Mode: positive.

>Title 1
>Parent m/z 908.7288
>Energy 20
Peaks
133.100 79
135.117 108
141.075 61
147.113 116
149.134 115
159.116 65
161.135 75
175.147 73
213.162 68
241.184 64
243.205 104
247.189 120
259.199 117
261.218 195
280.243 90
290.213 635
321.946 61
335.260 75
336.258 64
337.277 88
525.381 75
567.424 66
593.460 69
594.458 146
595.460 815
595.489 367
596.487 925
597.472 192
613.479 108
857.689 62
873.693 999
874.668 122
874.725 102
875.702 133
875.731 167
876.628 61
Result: Tentative composition C57H98NO7+. A better scan would help confirm this. Retention time: 352 s.
Peak formulas, by exact mass: 873.693: C57H93O6+ (H2O + NH3 lost) | 613.479: C39H65O5+ | 597.472: C35H65O7+ | 596.487: C35H66NO6+ | 595.489: C36H67O6+ | 595.460: C35H63O7+ | 593.460: C39H61O4+ | 567.424: C33H59O7+ | 525.381: C30H53O7+ | 335.260: C21H35O3+ | 290.213: C18H28NO2+ | 247.189: C13H27O4+ | 213.162: C16H21+ | 175.147: C13H19+ | 159.116: C12H15+ | 149.134: C11H17+ | 133.100: C10H13+

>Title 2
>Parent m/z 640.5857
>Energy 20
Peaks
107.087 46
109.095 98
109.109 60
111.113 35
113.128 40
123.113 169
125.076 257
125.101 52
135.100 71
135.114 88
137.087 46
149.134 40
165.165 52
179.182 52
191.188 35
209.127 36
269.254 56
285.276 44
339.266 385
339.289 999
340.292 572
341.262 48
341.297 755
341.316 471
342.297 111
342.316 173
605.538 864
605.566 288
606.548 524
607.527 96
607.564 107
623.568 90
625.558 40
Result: Tentative composition C39H78NO5+. Retention time: 355 s.

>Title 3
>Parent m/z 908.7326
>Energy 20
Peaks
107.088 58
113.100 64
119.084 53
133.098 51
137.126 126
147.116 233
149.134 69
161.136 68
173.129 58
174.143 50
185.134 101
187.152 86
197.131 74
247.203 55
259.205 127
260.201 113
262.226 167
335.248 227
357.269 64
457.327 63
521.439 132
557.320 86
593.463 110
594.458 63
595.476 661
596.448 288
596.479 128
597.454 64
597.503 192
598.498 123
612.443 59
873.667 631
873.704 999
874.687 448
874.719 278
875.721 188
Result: Tentative composition C57H98NO7+. A better scan would help confirm this. Retention time: 355 s.
Peak formulas, by exact mass: 874.687: C56H92NO6+ (CH6O lost) | 873.704: C57H93O6+ (H2O + NH3 lost) | 597.503: C36H69O6+ | 596.448: C34H62NO7+ | 595.476: C39H63O4+ | 594.458: C38H60NO4+ | 457.327: C29H45O4+ | 260.201: C17H26NO+ | 259.205: C18H27O+ | 197.131: C15H17+ | 185.134: C14H17+ | 149.134: C11H17+ | 147.116: C11H15+ | 119.084: C9H11+

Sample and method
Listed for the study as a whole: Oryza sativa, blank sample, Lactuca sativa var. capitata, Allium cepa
Instrument: Waters Xevo G2 Q-Tof
Sample: tissue: fruit storage parenchyma(fruit flesh); organism: Actinidia deliciosa
Data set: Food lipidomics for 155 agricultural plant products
